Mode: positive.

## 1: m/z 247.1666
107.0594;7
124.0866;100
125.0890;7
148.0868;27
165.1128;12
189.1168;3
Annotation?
Ion formula probably C12H19N6+. Estimated probability 0.74. Observed at 9.2 min.

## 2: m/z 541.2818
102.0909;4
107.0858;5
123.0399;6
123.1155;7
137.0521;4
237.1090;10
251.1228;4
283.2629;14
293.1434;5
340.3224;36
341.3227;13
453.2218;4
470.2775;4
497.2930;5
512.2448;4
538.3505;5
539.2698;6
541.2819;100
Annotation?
Mass differences fit CO2 to 497.2930. Small ions: 107.0858 C8H11+. No confident formula. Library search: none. Observed at 7.5 min.

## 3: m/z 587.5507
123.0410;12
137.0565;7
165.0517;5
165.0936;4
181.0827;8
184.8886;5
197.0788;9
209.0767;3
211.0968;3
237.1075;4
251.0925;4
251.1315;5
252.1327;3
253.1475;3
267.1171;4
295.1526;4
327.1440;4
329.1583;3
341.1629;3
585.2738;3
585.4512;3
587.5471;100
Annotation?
Ion formula probably C36H72N2NaO2+. Another ion of the same compound would help confirm this. Observed at 9.1 min.

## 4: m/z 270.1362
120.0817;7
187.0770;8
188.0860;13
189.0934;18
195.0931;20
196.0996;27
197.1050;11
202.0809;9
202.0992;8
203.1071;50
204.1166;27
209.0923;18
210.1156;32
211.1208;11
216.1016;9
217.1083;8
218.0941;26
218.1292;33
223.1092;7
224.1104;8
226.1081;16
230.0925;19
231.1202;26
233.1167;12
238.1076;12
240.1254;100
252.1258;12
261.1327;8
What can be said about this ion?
Mass differences fit H2O to 252.1258, CH2O to 240.1254, C2H4O2 to 210.1156. No confident formula. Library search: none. Observed at 7.9 min.

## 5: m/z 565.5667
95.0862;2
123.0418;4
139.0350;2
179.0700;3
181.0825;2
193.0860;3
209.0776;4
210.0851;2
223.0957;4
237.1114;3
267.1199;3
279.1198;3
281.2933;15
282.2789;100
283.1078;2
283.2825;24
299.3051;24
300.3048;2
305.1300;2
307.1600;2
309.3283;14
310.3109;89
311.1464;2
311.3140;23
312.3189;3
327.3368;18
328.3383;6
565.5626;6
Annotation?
Likely formula C36H72N2O2 ([M+H]+, ion C36H73N2O2+). This scan alone may not settle the call. Estimated probability 0.73. Observed at 9.3 min.
Candidates for C36H72N2O2 [M+H]+, with the chance of each: N-[2-(hexadecanoylamino)ethyl]octadecanamide, CCCCCCCCCCCCCCCCCC(=O)NCCNC(=O)CCCCCCCCCCCCCCC (0.22); N-[4-(hexadecanoylamino)butyl]hexadecanamide, CCCCCCCCCCCCCCCC(=O)NCCCCNC(=O)CCCCCCCCCCCCCCC (0.09); not listed (0.69)

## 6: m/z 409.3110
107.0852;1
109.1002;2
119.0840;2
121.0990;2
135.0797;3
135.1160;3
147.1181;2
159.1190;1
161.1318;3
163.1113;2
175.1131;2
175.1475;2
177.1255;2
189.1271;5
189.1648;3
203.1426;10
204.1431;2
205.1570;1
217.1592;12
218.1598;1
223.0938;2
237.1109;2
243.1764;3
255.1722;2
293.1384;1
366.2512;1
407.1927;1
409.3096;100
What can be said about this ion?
Likely formula C28H40O2 ([M+H]+, ion C28H41O2+). This scan alone may not settle the call. Estimated probability 0.89. Observed at 7.7 min.
Candidates for C28H40O2 [M+H]+, with the chance of each: CC1CC(=O)CC2(C)C1CCC1(C)C2CC=C2C3=C(CCC(C)(C)C3=O)CCC21C (0.06); CC1(C)CC(=O)C2=C(C1)C1=CCC3C(C)(CCC4C(C)(C)C(=O)CCC43C)C1CC2 (0.05); not listed (0.89)

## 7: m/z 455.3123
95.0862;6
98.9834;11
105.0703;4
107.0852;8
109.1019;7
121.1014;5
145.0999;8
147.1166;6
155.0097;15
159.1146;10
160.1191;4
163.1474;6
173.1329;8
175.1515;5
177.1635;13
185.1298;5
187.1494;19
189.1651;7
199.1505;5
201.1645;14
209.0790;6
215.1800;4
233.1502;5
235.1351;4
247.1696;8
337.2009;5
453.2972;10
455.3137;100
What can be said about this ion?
Ion formula probably C27H44NaO4+. Another ion of the same compound would help confirm this. Estimated probability 0.87. Observed at 6.6 min.

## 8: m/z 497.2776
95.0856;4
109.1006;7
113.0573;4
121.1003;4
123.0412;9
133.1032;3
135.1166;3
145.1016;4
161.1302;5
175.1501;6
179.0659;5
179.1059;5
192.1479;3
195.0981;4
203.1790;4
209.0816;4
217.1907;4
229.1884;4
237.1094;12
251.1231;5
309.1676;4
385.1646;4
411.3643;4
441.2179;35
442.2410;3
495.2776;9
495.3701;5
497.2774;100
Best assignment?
[M+H]+ of C24H40N4O5S; best candidate, uncertain: Cc1c(C)c(S(=O)(=O)NC(N)=NCCCC(N)C(=O)OC(C)(C)C)c(C)c2c1OC(C)(C)CC2. This scan alone may not settle the call. Estimated probability 0.53. Observed at 8.0 min.
Candidates for C24H40N4O5S [M+H]+, with the chance of each: Cc1c(C)c(S(=O)(=O)NC(N)=NCCCC(N)C(=O)OC(C)(C)C)c(C)c2c1OC(C)(C)CC2 (0.53); not listed (0.47)

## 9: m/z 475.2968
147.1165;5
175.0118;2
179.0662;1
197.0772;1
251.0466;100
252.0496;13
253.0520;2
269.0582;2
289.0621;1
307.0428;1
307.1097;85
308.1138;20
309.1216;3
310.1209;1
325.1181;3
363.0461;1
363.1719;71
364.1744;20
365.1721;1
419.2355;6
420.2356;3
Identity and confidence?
Likely formula C28H43O4P ([M+H]+, ion C28H44O4P+). Estimated probability 0.90. Observed at 8.0 min.
Candidates for C28H43O4P [M+H]+, with the chance of each: bis(2,4-ditert-butylphenyl) hydrogen phosphate, CC(C)(C)c1ccc(OP(=O)(O)Oc2ccc(C(C)(C)C)cc2C(C)(C)C)c(C(C)(C)C)c1 (0.30); bis(2,6-ditert-butylphenyl) hydrogen phosphate, CC(C)(C)c1cccc(C(C)(C)C)c1OP(=O)(O)Oc1c(C(C)(C)C)cccc1C(C)(C)C (0.07); CC(C)(C)CC(C)(C)c1ccc(OP(=O)(O)Oc2ccc(C(C)(C)CC(C)(C)C)cc2)cc1 (0.04); bis(3,5-ditert-butylphenyl) hydrogen phosphate, CC(C)(C)c1cc(OP(=O)(O)Oc2cc(C(C)(C)C)cc(C(C)(C)C)c2)cc(C(C)(C)C)c1 (0.03); not listed (0.56)

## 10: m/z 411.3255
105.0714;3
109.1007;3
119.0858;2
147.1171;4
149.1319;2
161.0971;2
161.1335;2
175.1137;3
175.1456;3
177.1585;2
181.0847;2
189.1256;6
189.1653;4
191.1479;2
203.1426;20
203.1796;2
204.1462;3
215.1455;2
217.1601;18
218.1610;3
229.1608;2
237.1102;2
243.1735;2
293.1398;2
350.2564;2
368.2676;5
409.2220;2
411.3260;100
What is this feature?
Ion formula probably C28H43O2+. This scan alone may not settle the call. Observed at 7.4 min.

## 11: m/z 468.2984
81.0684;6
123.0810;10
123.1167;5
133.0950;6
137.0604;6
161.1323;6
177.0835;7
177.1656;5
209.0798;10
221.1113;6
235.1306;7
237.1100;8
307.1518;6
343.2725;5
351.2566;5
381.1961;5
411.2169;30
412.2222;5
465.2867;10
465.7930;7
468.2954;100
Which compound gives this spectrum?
Small ions: 161.1323 C12H17+, 137.0604 C8H9O2+, 123.0810 C8H11O+. No confident formula. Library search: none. Observed at 6.8 min.

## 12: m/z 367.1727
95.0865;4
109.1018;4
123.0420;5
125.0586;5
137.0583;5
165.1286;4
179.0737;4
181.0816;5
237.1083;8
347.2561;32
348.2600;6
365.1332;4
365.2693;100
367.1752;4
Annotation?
Ion formula probably C17H28NaO7+. The call may need more than this one scan. Much of the strong signal is not assigned to this ion. Observed at 6.6 min.

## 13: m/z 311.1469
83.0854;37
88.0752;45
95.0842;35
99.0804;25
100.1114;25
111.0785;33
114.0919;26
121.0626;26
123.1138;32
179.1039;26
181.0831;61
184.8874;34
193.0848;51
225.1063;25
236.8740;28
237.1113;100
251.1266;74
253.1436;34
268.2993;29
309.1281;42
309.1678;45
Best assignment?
Mass differences fit C2H4O2 to 251.1266, C5H8O4 to 179.1039. Ion formula probably C14H24NaO6+. This scan alone may not settle the call. Estimated probability 0.76. Observed at 9.2 min.

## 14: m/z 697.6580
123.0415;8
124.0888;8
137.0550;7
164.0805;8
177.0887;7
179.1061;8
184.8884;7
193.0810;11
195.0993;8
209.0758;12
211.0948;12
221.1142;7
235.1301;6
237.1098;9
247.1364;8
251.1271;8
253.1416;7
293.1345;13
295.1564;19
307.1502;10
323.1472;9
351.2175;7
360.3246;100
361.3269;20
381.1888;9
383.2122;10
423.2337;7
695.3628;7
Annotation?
Ion formula C44H86N2NaO2+; adduct and structure open. This scan alone may not settle the call. Estimated probability 0.97. Observed at 9.2 min.

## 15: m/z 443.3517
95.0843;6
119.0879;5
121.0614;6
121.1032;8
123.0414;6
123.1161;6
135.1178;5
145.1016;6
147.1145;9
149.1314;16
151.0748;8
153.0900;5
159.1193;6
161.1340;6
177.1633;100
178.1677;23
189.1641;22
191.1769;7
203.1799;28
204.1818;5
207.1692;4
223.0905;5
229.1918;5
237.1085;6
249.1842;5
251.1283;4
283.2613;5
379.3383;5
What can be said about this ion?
Likely formula C29H46O3 ([M+H]+, ion C29H47O3+). This scan alone may not settle the call. Estimated probability 0.77. Observed at 7.4 min.

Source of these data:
Source: Ceratotherium simum simum
MS platform: maXis
Preparation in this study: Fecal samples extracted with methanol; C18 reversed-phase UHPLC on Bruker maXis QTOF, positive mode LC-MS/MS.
Extract: methanol
Material: feces
Method: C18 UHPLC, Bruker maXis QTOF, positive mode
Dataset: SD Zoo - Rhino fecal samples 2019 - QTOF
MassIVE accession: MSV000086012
